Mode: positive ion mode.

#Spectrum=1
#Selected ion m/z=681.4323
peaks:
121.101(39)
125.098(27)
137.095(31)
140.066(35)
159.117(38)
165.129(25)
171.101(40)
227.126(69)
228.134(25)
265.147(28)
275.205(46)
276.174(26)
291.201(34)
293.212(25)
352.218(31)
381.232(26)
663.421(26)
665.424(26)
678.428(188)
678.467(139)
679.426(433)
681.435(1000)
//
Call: Tentative composition C39H62NaO8+. A better scan would help confirm this. RT = 8.1 min

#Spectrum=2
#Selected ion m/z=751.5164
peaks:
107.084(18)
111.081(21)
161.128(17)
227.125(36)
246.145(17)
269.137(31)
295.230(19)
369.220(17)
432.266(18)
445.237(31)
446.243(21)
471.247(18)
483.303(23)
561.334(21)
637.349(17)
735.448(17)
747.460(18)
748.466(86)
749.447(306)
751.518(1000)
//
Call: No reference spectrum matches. Formula: undetermined. Low-mass fragments fit 161.128 C7H17N2O2+, 111.081 C7H11O+. RT = 8.1 min

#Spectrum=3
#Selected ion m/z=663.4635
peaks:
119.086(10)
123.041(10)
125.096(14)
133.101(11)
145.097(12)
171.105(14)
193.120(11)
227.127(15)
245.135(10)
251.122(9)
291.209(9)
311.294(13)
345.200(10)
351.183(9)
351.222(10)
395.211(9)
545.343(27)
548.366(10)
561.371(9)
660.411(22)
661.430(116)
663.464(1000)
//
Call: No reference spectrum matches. Formula: undetermined. Low-mass fragments fit 133.101 C10H13+, 125.096 C8H13O+, 119.086 C9H11+. RT = 8.1 min

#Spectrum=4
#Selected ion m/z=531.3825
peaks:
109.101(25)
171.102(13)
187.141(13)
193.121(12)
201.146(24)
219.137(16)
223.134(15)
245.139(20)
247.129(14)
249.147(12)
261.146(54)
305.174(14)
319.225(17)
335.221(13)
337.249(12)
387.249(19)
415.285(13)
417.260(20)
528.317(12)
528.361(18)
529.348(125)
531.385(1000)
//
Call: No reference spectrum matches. Formula: undetermined. Low-mass fragments fit 171.102 C9H15O3+, 109.101 C8H13+. RT = 8.1 min

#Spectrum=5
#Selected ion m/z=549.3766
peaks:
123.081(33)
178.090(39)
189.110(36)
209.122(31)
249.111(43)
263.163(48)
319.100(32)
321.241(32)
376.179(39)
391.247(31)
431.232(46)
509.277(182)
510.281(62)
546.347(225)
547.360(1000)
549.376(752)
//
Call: Tentative composition C30H54NaO7+. This ion alone may not settle the call. RT = 8.3 min

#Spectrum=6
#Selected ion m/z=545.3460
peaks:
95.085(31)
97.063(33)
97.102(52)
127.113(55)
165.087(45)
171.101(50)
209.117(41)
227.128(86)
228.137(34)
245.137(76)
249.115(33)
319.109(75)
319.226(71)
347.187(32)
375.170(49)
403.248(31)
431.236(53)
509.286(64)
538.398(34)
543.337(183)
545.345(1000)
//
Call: Tentative composition C30H50NaO7+. A better scan would help confirm this. RT = 8.3 min

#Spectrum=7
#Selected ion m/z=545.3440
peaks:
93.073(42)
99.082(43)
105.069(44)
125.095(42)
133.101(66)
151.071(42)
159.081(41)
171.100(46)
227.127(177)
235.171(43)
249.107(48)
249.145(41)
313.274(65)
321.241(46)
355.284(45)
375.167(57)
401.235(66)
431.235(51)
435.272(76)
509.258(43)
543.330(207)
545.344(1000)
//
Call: Tentative composition C32H49O7+. A better scan would help confirm this. RT = 8.4 min

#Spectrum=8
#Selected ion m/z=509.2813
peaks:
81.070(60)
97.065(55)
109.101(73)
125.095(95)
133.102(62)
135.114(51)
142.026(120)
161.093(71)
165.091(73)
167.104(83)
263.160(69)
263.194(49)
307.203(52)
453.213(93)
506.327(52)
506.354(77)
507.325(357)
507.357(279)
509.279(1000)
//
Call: Tentative composition C29H43NaO4P+. This ion alone may not settle the call. RT = 8.4 min

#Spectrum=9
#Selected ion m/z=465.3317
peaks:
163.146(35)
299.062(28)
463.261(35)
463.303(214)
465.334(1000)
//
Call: Tentative composition C29H46NaO3+. This ion alone may not settle the call. RT = 8.4 min

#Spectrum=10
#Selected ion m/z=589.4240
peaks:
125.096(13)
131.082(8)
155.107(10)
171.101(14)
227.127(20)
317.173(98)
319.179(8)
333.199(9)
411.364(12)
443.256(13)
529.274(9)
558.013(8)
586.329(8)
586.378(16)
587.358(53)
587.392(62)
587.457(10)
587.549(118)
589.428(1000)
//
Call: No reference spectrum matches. Formula: undetermined. Low-mass fragments fit 155.107 C9H15O2+, 125.096 C8H13O+. RT = 8.6 min

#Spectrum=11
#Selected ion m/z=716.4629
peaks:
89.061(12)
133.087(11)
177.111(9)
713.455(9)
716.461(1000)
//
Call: Tentative composition C34H70NO12S+. A better scan would help confirm this. RT = 8.8 min

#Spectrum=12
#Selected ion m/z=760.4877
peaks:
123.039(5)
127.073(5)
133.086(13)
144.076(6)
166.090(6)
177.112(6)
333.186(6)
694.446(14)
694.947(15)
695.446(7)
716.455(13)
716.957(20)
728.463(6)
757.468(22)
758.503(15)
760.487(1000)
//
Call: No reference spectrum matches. Formula: undetermined. Precursor loses CH4O to 728.463. Low-mass fragments fit 144.076 C5H10N3O2+. RT = 8.8 min

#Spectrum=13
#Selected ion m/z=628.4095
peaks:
89.060(7) C4H9O2+
133.086(7) C6H13O3+
177.111(6) C8H17O4+
628.408(1000) C30H62NO10S+ precursor
//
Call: [M+NH4]+ of C30H58O10S; a weak lead is CCCCCCCCC=CCCCCCCCCOCCOCCOCCOCCOCCOC(=O)CS(=O)(=O)O or something close to it. A better scan would help confirm this. Estimated probability 0.60. RT = 8.9 min.
Structure candidates for C30H58O10S [M+NH4]+, most likely first: CCCCCCCCC=CCCCCCCCCOCCOCCOCCOCCOCCOC(=O)CS(=O)(=O)O, p=0.60; other, p=0.40

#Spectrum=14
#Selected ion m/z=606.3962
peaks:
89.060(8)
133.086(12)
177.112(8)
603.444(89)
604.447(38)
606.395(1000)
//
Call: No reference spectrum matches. Formula: undetermined. Low-mass fragments fit 133.086 C6H13O3+, 89.060 C4H9O2+. RT = 8.9 min

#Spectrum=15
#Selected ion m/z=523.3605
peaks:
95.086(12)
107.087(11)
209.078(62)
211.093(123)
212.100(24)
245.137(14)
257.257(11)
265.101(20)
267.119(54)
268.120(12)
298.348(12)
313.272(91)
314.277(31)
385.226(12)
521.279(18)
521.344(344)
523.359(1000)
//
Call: Composition C28H52NaO7+; not identified further. RT = 9.1 min

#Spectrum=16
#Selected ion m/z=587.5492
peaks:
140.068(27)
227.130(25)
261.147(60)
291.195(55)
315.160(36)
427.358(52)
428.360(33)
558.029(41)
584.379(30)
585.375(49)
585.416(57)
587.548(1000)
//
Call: Composition C36H72N2NaO2+; not identified further. This ion alone may not settle the call. RT = 9.2 min

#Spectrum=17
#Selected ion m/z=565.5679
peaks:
251.096(48)
281.294(208) C18H37N2+
282.280(1000) C18H36NO+
283.282(101)
299.304(265) C18H39N2O+
309.327(217) C20H41N2+
310.312(883) C20H40NO+
311.316(285)
321.167(52)
327.340(161)
328.338(44)
562.361(46)
562.416(95)
563.385(263)
565.576(133)
//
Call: Likely N-[2-(hexadecanoylamino)ethyl]octadecanamide, CCCCCCCCCCCCCCCCCC(=O)NCCNC(=O)CCCCCCCCCCCCCCC or a close isomer (C36H72N2O2, [M+H]+). Likely class: Fatty Acyls. Estimated probability 0.73. RT = 9.3 min.
Structure candidates for C36H72N2O2 [M+H]+, most likely first: N-[2-(hexadecanoylamino)ethyl]octadecanamide, CCCCCCCCCCCCCCCCCC(=O)NCCNC(=O)CCCCCCCCCCCCCCC, p=0.73; other, p=0.27

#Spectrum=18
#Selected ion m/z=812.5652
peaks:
149.095(40) C10H13O+
326.307(52)
552.448(30)
552.535(1000) C35H70NO3+
553.536(508) C39H69O+
554.544(95)
809.486(59)
809.565(59)
810.507(71)
810.546(87)
//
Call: Likely formula C41H82NO12P ([M+H]+, ion C41H83NO12P+). Estimated probability 0.82. RT = 9.4 min

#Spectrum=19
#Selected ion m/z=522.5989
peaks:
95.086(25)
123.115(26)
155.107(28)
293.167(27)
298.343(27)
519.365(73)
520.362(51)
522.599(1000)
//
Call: Tentative composition C36H76N+. A better scan would help confirm this. RT = 9.4 min

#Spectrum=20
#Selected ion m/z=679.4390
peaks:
183.069(48)
197.080(36) C10H13O4+
211.095(47) C11H15O4+
237.146(29) C12H22NaO3+
421.220(31) C21H34NaO7+
423.199(104) C20H32NaO8+
491.334(92)
492.342(40)
505.351(95)
506.359(47)
676.453(86)
677.455(210)
679.442(1000) C36H64NaO10+ precursor
//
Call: Composition C36H64NaO10+; not identified further. Likely class: Glycerolipids. Estimated probability 0.96. RT = 9.4 min

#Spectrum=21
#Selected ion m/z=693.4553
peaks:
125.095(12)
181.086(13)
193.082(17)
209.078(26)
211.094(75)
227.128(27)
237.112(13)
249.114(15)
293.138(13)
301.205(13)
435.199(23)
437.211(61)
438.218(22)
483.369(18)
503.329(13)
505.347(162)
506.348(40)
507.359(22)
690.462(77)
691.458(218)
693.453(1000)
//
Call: Composition C37H66NaO10+; not identified further. A better scan would help confirm this. RT = 9.6 min

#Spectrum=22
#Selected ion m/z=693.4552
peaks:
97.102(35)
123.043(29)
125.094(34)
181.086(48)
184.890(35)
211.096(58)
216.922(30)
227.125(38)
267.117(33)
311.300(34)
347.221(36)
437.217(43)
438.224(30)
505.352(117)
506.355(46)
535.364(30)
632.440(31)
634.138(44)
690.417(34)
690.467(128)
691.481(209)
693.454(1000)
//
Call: Composition C37H66NaO10+; not identified further. RT = 9.6 min

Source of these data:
Sample origin: Homo sapiens
Mass spectrometer: maXis
Preparation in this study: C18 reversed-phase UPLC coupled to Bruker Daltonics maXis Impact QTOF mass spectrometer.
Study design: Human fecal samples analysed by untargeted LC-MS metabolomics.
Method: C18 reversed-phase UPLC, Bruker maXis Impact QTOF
Material: feces
Dataset: ONR - Human- QTOF
Tags: human, fecal
Repository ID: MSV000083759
